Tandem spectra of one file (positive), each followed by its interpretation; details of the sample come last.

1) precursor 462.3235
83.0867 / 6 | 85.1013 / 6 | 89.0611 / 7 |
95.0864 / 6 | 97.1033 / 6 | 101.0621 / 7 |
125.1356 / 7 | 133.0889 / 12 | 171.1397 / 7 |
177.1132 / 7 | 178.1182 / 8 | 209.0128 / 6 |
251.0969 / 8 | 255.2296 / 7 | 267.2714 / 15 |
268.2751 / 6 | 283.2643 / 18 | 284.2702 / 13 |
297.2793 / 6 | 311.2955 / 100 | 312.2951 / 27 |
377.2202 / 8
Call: Tentative composition C27H44NO5+. This scan alone may not settle the call. Estimated probability 0.80. Retention time: 8.0 min.
Peaks:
  m/z 311.2955 C20H39O2+
  m/z 297.2793 C19H37O2+
  m/z 283.2643 C18H35O2+
  m/z 85.1013 C6H13+
Candidates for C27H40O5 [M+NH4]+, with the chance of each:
  CC1COC2(OC3CC4C5CCC6CC(O)CCC6(C)C5CC(=O)C4(C)C3C2C)C(=O)C1 (0.06)
  Kammogenin, CC1CCC2(OC1)OC1CC3C4CC=C5CC(O)C(O)CC5(C)C4CC(=O)C3(C)C1C2C (0.05)
  CC1CCC2(OC1)OC1CC3C4CCC5CC(O)CCC5(C)C4C(=O)C(=O)C3(C)C1C2C (0.04)
  Nummularogenin, CC1CCC2(OC1)OC1CC3C4CCC5CC(O)C(=O)CC5(C)C4CC(=O)C3(C)C1C2C (0.03)
  other (0.82)

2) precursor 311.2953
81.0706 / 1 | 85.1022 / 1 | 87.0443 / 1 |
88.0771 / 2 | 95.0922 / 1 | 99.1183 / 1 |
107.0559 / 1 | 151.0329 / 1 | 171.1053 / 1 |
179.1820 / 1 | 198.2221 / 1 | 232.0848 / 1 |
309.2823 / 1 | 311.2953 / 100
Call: Composition C20H39O2+; not identified further. This scan alone may not settle the call. Retention time: 8.0 min.

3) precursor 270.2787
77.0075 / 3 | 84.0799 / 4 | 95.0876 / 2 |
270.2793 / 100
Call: C17H36NO+; most likely C17H35NO as [M+H]+. No structure assigned. Retention time: 8.1 min.

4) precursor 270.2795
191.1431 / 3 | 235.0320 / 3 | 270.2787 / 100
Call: Tentative composition C17H36NO+. This scan alone may not settle the call. Retention time: 8.1 min.

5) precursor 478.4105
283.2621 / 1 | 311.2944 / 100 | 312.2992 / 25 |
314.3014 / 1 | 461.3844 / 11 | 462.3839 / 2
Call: Composition C26H56NO6+; not identified further. Some main peaks are unassigned, so the spectrum may be mixed. Retention time: 8.2 min.

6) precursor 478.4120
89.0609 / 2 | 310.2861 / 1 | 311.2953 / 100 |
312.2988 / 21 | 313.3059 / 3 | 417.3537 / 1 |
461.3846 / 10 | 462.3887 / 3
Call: Composition C26H56NO6+; not identified further. Some main peaks are unassigned, so the spectrum may be mixed. Retention time: 8.2 min.

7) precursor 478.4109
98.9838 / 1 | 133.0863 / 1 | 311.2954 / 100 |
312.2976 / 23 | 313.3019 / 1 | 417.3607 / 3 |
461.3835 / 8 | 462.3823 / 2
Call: Composition C26H56NO6+; not identified further. Some main peaks are unassigned, so the spectrum may be mixed. Retention time: 8.2 min.

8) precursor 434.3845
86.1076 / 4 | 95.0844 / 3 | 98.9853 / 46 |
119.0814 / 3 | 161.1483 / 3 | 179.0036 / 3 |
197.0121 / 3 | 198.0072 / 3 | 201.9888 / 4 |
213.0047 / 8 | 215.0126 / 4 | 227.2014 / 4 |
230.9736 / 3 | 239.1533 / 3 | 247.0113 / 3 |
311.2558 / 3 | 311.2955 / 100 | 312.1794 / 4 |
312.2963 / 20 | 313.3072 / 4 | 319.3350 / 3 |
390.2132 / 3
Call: Composition C24H52NO5+; not identified further. Some main peaks are unassigned, so the spectrum may be mixed. Retention time: 8.2 min.

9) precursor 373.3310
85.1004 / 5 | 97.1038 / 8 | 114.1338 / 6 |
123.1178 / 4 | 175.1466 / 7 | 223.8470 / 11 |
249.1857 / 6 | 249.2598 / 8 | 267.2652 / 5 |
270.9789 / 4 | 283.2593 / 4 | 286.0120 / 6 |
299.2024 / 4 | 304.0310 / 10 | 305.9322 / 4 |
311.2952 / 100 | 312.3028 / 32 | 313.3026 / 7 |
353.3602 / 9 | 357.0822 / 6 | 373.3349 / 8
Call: Composition C22H45O4+; not identified further. This scan alone may not settle the call. Estimated probability 0.93. Retention time: 8.3 min.
Peaks:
  m/z 311.2952 C20H39O2+ (C2H6O2 lost)
  m/z 85.1004 C6H13+
Candidates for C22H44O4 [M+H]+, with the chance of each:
  2-(2-hydroxyethoxy)ethyl octadecanoate, CCCCCCCCCCCCCCCCCC(=O)OCCOCCO (0.35)
  2-(2-hydroxyethoxy)ethyl 16-methylheptadecanoate, CC(C)CCCCCCCCCCCCCCC(=O)OCCOCCO (0.17)
  2-(2-hydroxyethoxy)ethyl 2-octyldecanoate, CCCCCCCCC(CCCCCCCC)C(=O)OCCOCCO (0.05)
  other (0.43)

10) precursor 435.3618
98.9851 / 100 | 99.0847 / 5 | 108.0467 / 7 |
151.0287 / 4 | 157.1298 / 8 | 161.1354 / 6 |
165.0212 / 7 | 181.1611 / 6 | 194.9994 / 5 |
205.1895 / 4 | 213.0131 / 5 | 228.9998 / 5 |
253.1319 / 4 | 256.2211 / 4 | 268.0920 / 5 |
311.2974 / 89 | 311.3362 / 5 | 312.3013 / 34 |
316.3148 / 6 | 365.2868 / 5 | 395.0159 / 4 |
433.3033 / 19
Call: Tentative composition C24H52O4P+. This scan alone may not settle the call. Retention time: 8.3 min.

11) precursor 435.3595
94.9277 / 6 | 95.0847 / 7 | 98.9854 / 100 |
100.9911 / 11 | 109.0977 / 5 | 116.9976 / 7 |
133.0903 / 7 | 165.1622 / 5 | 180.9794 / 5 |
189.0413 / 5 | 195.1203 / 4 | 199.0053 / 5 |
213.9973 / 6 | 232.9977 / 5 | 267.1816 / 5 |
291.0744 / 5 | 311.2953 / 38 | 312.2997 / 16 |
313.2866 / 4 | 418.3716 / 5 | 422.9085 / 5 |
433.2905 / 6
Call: Tentative composition C24H52O4P+. This scan alone may not settle the call. Retention time: 8.3 min.

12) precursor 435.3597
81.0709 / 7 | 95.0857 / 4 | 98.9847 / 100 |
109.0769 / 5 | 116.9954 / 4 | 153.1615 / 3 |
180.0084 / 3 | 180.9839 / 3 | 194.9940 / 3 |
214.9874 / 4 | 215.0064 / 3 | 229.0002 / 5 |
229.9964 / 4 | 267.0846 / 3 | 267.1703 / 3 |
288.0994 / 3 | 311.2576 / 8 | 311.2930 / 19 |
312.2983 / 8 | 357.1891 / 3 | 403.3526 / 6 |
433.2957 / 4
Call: Tentative composition C24H52O4P+. Estimated probability 0.61. Retention time: 8.3 min.
Peaks:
  m/z 98.9847 H4O4P+
  m/z 95.0857 C7H11+
Candidates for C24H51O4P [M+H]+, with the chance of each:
  didodecyl hydrogen phosphate, CCCCCCCCCCCCOP(=O)(O)OCCCCCCCCCCCC (0.49)
  other (0.51)

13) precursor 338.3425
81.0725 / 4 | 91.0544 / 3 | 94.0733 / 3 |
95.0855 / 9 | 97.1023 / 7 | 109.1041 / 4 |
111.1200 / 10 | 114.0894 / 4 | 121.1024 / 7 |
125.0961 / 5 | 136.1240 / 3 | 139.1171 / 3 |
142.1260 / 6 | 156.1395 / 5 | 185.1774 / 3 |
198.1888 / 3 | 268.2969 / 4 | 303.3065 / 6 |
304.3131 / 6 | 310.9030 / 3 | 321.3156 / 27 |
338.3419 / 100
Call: Composition C22H44NO+; not identified further. This scan alone may not settle the call. Retention time: 8.3 min.

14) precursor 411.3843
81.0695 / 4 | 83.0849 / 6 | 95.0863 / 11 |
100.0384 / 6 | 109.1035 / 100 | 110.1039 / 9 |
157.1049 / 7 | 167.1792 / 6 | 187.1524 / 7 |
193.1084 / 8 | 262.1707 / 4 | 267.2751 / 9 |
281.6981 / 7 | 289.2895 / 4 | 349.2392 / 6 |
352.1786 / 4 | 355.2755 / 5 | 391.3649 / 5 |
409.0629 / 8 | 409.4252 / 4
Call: Composition C26H51O3+; not identified further. This scan alone may not settle the call. Some main peaks are unassigned, so the spectrum may be mixed. Retention time: 8.4 min.

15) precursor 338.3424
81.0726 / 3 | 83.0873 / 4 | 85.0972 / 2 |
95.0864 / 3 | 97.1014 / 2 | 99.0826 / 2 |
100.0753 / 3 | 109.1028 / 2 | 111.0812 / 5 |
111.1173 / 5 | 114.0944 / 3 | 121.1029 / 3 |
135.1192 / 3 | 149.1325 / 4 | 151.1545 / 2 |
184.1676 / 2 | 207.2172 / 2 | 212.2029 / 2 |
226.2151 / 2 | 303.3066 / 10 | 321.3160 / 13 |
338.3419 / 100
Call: Likely the lipid FA 22:1 amide (C22H43NO, [M+H]+). Retention time: 8.4 min.

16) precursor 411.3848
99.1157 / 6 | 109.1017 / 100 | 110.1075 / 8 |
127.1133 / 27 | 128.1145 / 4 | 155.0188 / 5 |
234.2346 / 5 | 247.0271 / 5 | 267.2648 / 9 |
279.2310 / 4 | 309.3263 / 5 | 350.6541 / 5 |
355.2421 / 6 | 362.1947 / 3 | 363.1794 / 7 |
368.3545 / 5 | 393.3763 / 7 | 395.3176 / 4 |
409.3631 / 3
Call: Composition C26H51O3+; not identified further. This scan alone may not settle the call. Estimated probability 0.96. Retention time: 8.4 min.
Peaks:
  m/z 109.1017 C8H13+
  m/z 99.1157 C7H15+

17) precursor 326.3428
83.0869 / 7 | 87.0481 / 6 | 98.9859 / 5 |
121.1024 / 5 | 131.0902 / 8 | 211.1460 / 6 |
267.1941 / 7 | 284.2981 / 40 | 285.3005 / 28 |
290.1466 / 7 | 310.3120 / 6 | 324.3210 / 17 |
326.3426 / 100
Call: Composition C21H44NO+; not identified further. This scan alone may not settle the call. Retention time: 8.4 min.

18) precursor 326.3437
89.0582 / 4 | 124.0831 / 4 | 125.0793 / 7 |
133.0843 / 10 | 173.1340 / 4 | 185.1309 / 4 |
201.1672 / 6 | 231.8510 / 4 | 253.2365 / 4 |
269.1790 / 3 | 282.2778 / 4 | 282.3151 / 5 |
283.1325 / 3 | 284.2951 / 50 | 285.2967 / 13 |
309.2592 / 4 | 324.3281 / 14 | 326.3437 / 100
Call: Neutral losses: C3H6 to 284.2951. Formula candidates: C21H44NO+, score 0.13. Retention time: 8.4 min.

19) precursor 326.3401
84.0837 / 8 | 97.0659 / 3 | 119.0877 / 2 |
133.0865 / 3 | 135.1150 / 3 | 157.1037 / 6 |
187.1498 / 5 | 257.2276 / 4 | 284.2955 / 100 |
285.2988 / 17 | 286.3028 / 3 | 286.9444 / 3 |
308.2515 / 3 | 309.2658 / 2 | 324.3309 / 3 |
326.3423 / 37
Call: Composition C21H44NO+; not identified further. This scan alone may not settle the call. Estimated probability 0.90. Retention time: 8.5 min.
Peaks:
  m/z 326.3423 C21H44NO+ (precursor)
  m/z 284.2955 C18H38NO+ (C3H6 lost)
Candidates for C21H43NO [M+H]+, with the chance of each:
  N-propan-2-yloctadecanamide, CCCCCCCCCCCCCCCCCC(=O)NC(C)C (0.10)
  16-methyl-N-propan-2-ylheptadecanamide, CC(C)CCCCCCCCCCCCCCC(=O)NC(C)C (0.05)
  other (0.85)

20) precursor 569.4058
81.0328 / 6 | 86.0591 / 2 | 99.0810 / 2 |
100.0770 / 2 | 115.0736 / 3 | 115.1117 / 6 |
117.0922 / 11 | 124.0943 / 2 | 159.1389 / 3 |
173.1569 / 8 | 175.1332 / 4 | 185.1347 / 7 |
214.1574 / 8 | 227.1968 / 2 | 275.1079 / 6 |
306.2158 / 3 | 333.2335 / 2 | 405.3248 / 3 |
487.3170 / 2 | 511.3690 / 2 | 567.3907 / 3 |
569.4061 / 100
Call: Low-mass fragments fit 99.0810 C6H11O+, 86.0591 C4H8NO+. Retention time: 8.5 min.

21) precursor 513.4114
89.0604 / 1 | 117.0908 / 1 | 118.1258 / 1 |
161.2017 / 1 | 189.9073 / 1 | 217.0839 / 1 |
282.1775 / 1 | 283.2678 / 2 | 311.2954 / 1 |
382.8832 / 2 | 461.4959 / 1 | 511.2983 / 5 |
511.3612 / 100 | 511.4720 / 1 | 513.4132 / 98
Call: Tentative composition C28H58NaO6+. This ion alone may not settle the call. Retention time: 8.5 min.

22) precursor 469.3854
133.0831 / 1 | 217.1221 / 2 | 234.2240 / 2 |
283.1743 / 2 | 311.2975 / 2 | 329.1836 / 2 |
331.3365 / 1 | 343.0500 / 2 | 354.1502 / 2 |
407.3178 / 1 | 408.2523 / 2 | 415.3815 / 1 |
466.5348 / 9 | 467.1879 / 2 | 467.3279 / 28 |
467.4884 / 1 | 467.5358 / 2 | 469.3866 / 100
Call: Tentative composition C26H54NaO5+. This ion alone may not settle the call. Retention time: 8.5 min.

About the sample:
Organism or sample type: Homo sapiens
MS platform: maXis
Study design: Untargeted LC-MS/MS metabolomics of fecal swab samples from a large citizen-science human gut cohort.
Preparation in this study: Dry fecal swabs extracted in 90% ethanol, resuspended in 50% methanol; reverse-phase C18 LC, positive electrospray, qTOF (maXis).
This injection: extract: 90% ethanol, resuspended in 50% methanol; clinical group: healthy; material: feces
Title: AmericanGut3K dataset
Accession: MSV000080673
